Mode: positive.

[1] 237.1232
84.0444 (185) "C4H6NO+"
84.0808 (356) "C5H10N+"
137.0596 (654) "C8H9O2+"
139.0501 (189) "C6H7N2O2+"
148.1119 (999) "C10H14N+"
157.0131 (190)
157.0495 (271)
175.1228 (896) "C11H15N2+"
185.0443 (216)
192.1015 (304) "C11H14NO2+"
Result: Ion formula C12H17N2O3+; adduct and structure open. A better scan would help confirm this. Elutes at 0.6 min.

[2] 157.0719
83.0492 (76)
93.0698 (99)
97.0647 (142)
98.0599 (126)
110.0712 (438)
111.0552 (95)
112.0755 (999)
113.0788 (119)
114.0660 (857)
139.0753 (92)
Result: Ion formula C5H9N4O2+; adduct and structure open. Elutes at 0.6 min.

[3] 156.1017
81.0699 (41) "C6H9+"
84.0807 (27)
94.0650 (28)
95.0490 (48) "C6H7O+"
110.0712 (169)
112.0755 (999) "C6H10NO+"
113.0788 (28)
114.0660 (125)
138.0911 (37)
156.1017 (34) "C8H14NO2+ precursor"
Result: Ion C8H14NO2+, likely [M+H]+ of C8H13NO2; structure open. Elutes at 0.7 min.

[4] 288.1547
84.0444 (363) "C4H6NO+"
85.0284 (252) "C4H5O2+"
99.0804 (228) "C6H11O+"
104.0705 (222) "C4H10NO2+"
130.0498 (621) "C5H8NO3+"
143.0701 (384) "C7H11O3+"
146.0922 (968) "C5H12N3O2+"
147.0762 (236) "C5H11N2O3+"
256.1288 (992) "C11H18N3O4+"
288.1543 (999) "C12H22N3O5+ precursor"
Result: Best ion formula, uncertain: C12H22N3O5+. Elutes at 0.7 min.

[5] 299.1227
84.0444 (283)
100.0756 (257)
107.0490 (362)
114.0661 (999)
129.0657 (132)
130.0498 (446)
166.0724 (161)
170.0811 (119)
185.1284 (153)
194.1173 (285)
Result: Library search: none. No formula scored well. Mass differences fit C5H7NO3 to 170.0811. Low-mass fragments fit 170.0811 C8H12NO3+, 166.0724 C6H8N5O+, 130.0498 C5H8NO3+, 129.0657 C5H9N2O2+, 114.0661 C4H8N3O+, 107.0490 C7H7O+, 100.0756 C5H10NO+, 84.0444 C4H6NO+. Possible markers: 84.0444 (glutamate or glutamine fragment). Elutes at 0.7 min.

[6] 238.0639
137.0596 (235) "C8H9O2+"
139.0025 (147)
139.0500 (157) "C6H7N2O2+"
147.0551 (440) "C8H7N2O+"
148.1119 (191)
157.0131 (176)
157.0495 (253)
175.1229 (175)
185.0443 (209)
190.0609 (999) "C9H8N3O2+"
Result: Best ion formula, uncertain: C10H12N3O2S+. Elutes at 0.7 min.

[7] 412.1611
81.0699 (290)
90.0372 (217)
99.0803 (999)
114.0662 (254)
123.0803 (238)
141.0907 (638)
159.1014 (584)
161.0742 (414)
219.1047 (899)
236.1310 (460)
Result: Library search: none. Ranked ion formulas (unconfirmed): C20H22N5O5+ (82% of fragment height). Low-mass fragments fit 159.1014 C8H15O3+, 141.0907 C8H13O2+, 123.0803 C8H11O+, 114.0662 C4H8N3O+, 99.0803 C6H11O+, 81.0699 C6H9+. Elutes at 0.7 min.

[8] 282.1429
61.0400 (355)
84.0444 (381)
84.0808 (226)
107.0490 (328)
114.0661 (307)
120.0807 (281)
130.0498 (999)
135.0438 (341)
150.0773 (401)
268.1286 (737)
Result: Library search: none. No formula scored well. Low-mass fragments fit 150.0773 C6H8N5+, 130.0498 C5H8NO3+, 120.0807 C8H10N+, 114.0661 C4H8N3O+, 107.0490 C7H7O+, 84.0808 C5H10N+, 84.0444 C4H6NO+. Possible markers: 120.0807 (phenylalanine immonium), 84.0808 (lysine or pipecolate immonium), 84.0444 (glutamate or glutamine fragment). Elutes at 0.8 min.

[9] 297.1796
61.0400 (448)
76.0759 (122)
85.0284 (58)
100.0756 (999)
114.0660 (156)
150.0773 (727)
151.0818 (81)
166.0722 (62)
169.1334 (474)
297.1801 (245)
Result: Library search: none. No formula scored well. Low-mass fragments fit 169.1334 C9H17N2O+, 166.0722 C6H8N5O+, 150.0773 C6H8N5+, 100.0756 C5H10NO+, 85.0284 C4H5O2+, 76.0759 C3H10NO+. Elutes at 0.8 min.

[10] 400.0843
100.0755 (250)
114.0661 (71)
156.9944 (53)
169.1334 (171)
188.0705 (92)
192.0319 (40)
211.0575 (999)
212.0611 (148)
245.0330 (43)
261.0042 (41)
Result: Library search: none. No formula scored well. Low-mass fragments fit 169.1334 C9H17N2O+, 114.0661 C4H8N3O+, 100.0755 C5H10NO+. Elutes at 0.8 min.

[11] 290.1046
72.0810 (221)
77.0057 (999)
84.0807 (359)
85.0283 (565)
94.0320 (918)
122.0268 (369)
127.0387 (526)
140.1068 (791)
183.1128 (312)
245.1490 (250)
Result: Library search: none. Ranked ion formulas (unconfirmed): C12H20NO5S+ (77% of fragment height). If right, neutral C12H19NO5S, [M+H]+. If C12H20NO5S+: fragments: 140.1068 C8H14NO+, 127.0387 C6H7O3+, 122.0268 C3H8NO2S+, 94.0320 C2H8NOS+, 85.0283 C4H5O2+, 84.0807 C5H10N+, 77.0057 C2H5OS+, 72.0810 C4H10N+. Elutes at 0.8 min.

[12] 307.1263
84.0442 (169) "C4H6NO+"
86.0600 (272) "C4H8NO+"
88.0393 (211) "C3H6NO2+"
97.0647 (460) "C6H9O+"
129.0655 (295) "C5H9N2O2+"
130.0497 (656) "C5H8NO3+"
132.0443 (348) "C8H6NO+"
179.0678 (323) "C8H12NaO3+"
290.0999 (262) "C13H17NNaO5+"
307.1258 (999) "C13H20N2NaO5+ precursor"
Result: Best ion formula, uncertain: C13H20N2NaO5+. Elutes at 0.8 min.

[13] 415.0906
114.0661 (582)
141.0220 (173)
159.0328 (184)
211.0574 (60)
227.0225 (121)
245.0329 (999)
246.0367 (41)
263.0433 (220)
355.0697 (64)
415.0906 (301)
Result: Likely metal adduct ion. Elutes at 0.9 min.

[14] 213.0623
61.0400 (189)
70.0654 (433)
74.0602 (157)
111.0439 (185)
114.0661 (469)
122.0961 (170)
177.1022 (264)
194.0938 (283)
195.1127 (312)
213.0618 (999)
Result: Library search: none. No formula scored well. Low-mass fragments fit 114.0661 C4H8N3O+, 111.0439 C6H7O2+, 74.0602 C3H8NO+, 70.0654 C4H8N+. Possible markers: 70.0654 (proline immonium). Elutes at 0.9 min.

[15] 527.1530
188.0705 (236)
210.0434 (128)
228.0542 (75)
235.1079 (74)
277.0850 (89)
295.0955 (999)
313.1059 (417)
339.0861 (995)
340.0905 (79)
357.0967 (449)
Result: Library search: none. No formula scored well. Elutes at 0.9 min.

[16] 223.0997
81.0699 (915) "C6H9+"
95.0854 (526) "C7H11+"
99.0804 (921) "C6H11O+"
123.0803 (863) "C8H11O+"
136.0756 (999)
141.0909 (443) "C8H13O2+"
163.0026 (144)
165.0546 (237)
178.0851 (225)
182.0810 (182)
Result: Best ion formula, uncertain: C9H19O4S+. This spectrum alone may not be enough to confirm it. Elutes at 1.0 min.
Candidates for C9H18O4S [M+H]+, with the chance of each: C[S+]([O-])CCC(O)CCCCC(=O)O (in silico) (10%); C[S+]([O-])CCCCCC(O)CC(=O)O (in silico) (3%); something else (87%)

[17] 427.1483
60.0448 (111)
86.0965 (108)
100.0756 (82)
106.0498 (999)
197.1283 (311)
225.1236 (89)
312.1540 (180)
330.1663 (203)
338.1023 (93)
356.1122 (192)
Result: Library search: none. No formula scored well. Low-mass fragments fit 106.0498 C3H8NO3+, 100.0756 C5H10NO+, 86.0965 C5H12N+, 60.0448 C2H6NO+. Elutes at 1.1 min.

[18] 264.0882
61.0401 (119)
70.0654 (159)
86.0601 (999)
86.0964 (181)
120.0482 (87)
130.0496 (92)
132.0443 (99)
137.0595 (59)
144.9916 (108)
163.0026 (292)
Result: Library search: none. No formula scored well. Low-mass fragments fit 130.0496 C5H8NO3+, 86.0964 C5H12N+, 86.0601 C4H8NO+, 70.0654 C4H8N+. Possible markers: 86.0964 (leucine or isoleucine immonium), 70.0654 (proline immonium). Elutes at 1.1 min.

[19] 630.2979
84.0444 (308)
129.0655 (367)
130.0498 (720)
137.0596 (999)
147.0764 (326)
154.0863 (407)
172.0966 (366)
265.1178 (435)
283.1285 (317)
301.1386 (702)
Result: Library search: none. No formula scored well. Low-mass fragments fit 172.0966 C8H14NO3+, 154.0863 C8H12NO2+, 147.0764 C5H11N2O3+, 130.0498 C5H8NO3+, 129.0655 C5H9N2O2+, 84.0444 C4H6NO+. Possible markers: 84.0444 (glutamate or glutamine fragment). Elutes at 1.2 min.

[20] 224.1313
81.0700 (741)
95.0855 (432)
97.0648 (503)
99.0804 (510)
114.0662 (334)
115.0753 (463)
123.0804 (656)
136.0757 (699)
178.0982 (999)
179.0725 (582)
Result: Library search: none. No formula scored well. Mass differences fit C2H7N to 179.0725. Elutes at 1.2 min.

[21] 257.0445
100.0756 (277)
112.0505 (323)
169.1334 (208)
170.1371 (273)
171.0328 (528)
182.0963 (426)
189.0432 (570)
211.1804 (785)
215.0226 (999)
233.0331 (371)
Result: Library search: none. No formula scored well. Low-mass fragments fit 112.0505 C4H6N3O+, 100.0756 C5H10NO+. Elutes at 1.2 min.

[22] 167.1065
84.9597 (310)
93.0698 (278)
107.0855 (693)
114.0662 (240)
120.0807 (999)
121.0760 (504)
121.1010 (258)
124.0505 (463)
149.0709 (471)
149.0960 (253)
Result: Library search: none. No formula scored well. Mass differences fit H2O to 149.0960, CH2O2 to 121.1010, C2H4O2 to 107.0855. Low-mass fragments fit 149.0960 C10H13O+, 124.0505 C5H6N3O+, 121.1010 C9H13+, 121.0760 C7H9N2+, 120.0807 C8H10N+, 114.0662 C4H8N3O+, 107.0855 C8H11+, 93.0698 C7H9+. Possible markers: 120.0807 (phenylalanine immonium). Elutes at 1.2 min.

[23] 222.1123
81.0700 (192) "C6H9+"
95.0855 (137) "C7H11+"
99.0803 (171) "C6H11O+"
123.0804 (208) "C8H11O+"
163.0026 (152)
190.0860 (151) "C11H12NO2+"
191.0938 (110) "C11H13NO2+•"
194.0924 (112)
204.1495 (190)
222.1123 (999) "C12H16NO3+ precursor"
Result: Ion C12H16NO3+, likely [M+H]+ of C12H15NO3; structure open. Elutes at 1.2 min.
Candidates for C12H15NO3 [M+H]+, with the chance of each: Metaxalone, Cc1cc(C)cc(OCC2CN=C(O)O2)c1 (26%); something else (74%)

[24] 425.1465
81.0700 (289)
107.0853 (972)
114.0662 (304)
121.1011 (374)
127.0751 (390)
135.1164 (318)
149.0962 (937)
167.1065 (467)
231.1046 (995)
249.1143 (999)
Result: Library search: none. No formula scored well. Mass differences fit C6H8O6 to 249.1143. Low-mass fragments fit 149.0962 C10H13O+, 135.1164 C10H15+, 127.0751 C7H11O2+, 121.1011 C9H13+, 114.0662 C4H8N3O+, 107.0853 C8H11+, 81.0700 C6H9+. Elutes at 1.2 min.

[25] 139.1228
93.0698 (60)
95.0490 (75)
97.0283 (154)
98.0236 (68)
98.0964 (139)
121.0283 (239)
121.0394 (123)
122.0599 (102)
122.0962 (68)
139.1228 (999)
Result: Best ion formula, uncertain: C8H15N2+. Elutes at 1.2 min.

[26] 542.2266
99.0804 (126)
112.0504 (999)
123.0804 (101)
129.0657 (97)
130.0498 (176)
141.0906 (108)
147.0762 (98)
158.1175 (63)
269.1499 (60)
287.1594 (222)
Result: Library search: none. No formula scored well. Low-mass fragments fit 158.1175 C8H16NO2+, 147.0762 C5H11N2O3+, 141.0906 C8H13O2+, 130.0498 C5H8NO3+, 129.0657 C5H9N2O2+, 123.0804 C8H11O+, 112.0504 C4H6N3O+, 99.0804 C6H11O+. Elutes at 1.3 min.

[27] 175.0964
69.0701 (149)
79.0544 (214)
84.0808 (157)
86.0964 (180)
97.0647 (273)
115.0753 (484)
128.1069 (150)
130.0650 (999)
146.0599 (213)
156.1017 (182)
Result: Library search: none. No formula scored well. Mass differences fit C2H4O2 to 115.0753. Low-mass fragments fit 130.0650 C9H8N+, 115.0753 C6H11O2+, 97.0647 C6H9O+, 84.0808 C5H10N+, 69.0701 C5H9+. Possible markers: 130.0650 (indole methylene), 84.0808 (lysine or pipecolate immonium). Elutes at 1.3 min.

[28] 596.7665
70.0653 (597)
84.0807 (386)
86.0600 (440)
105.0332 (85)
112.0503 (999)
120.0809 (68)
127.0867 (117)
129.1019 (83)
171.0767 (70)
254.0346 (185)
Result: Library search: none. No formula scored well. Low-mass fragments fit 171.0767 C7H11N2O3+, 129.1019 C6H13N2O+, 127.0867 C6H11N2O+, 120.0809 C8H10N+, 112.0503 C4H6N3O+, 86.0600 C4H8NO+, 84.0807 C5H10N+, 70.0653 C4H8N+. Possible markers: 84.0807 (lysine or pipecolate immonium), 70.0653 (proline immonium). Elutes at 1.3 min.

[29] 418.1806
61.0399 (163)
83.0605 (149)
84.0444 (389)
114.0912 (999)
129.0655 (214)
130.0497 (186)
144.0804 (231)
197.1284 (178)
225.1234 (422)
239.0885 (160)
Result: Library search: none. Ranked ion formulas (unconfirmed): C17H28N3O9+ (95% of fragment height). If right, neutral C17H27N3O9, [M+H]+. If C17H28N3O9+: fragment formulas: 225.1234 C11H17N2O3+, 197.1284 C10H17N2O2+, 144.0804 C10H10N+, 130.0497 C5H8NO3+, 129.0655 C5H9N2O2+, 114.0912 C6H12NO+, 84.0444 C4H6NO+, 83.0605 C4H7N2+. Elutes at 1.3 min.

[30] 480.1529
57.0340 (200) "C3H5O+"
109.0647 (999) "C7H9O+"
112.0505 (153)
119.0854 (139) "C9H11+"
122.0267 (659) "C3H8NO2S+"
147.0805 (227) "C10H11O+"
165.0908 (403) "C10H13O2+"
183.1010 (160) "C10H15O3+"
286.1096 (170) "C13H20NO4S+"
304.1203 (167) "C13H22NO5S+"
Result: Ion C19H30NO11S+, likely [M+H]+ of C19H29NO11S; structure open. Elutes at 1.3 min.

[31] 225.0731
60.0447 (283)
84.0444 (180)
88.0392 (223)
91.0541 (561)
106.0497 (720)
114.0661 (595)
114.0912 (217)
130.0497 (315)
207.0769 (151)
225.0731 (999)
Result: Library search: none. Ranked ion formulas (unconfirmed): C7H9N6O3+ (74% of fragment height). If right, neutral C7H8N6O3, [M+H]+. If C7H9N6O3+: main product ions: 114.0661 C4H8N3O+, 88.0392 C3H6NO2+, 84.0444 C4H6NO+, 60.0447 C2H6NO+. Elutes at 1.4 min.

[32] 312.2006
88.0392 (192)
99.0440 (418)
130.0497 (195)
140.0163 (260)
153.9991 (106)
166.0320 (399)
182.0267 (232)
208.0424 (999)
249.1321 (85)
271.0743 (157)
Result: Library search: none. No formula scored well. Low-mass fragments fit 99.0440 C5H7O2+, 88.0392 C3H6NO2+. Elutes at 1.4 min.

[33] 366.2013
100.0756 (394) "C5H10NO+"
137.0596 (96) "C8H9O2+"
155.0701 (80) "C8H11O3+"
155.1178 (182) "C8H15N2O+"
160.1121 (103) "C11H14N+"
169.1334 (209) "C9H17N2O+"
173.0806 (109) "C8H13O4+"
180.1017 (63) "C10H14NO2+"
206.1174 (999) "C12H16NO2+"
207.1208 (71)
Result: Ion C18H28N3O5+, likely [M+H]+ of C18H27N3O5; structure open. Elutes at 1.4 min.
Candidates for C18H24N2O5 [M+NH4]+, with the chance of each: Enalaprilat, CC(NC(CCc1ccccc1)C(=O)O)C(=O)N1CCCC1C(=O)O (14%); something else (86%)

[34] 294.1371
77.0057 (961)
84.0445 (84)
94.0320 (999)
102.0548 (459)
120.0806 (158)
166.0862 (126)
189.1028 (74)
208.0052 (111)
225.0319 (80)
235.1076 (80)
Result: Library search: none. Ranked ion formulas (unconfirmed): C12H24NO5S+ (77% of fragment height). Low-mass fragments fit 120.0806 C8H10N+, 102.0548 C4H8NO2+, 84.0445 C4H6NO+. Possible markers: 120.0806 (phenylalanine immonium). Elutes at 1.5 min.

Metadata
Organism: Homo sapiens
MS platform: Q Exactive
Study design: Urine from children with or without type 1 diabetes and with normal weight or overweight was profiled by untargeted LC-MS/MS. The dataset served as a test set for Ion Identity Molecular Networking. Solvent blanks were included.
Clinical group: type 1 diabetes, overweight
Method: C18 RP-UHPLC, positive mode, Q Exactive
Material: urine
Dataset: IIN - Seed Urine Data
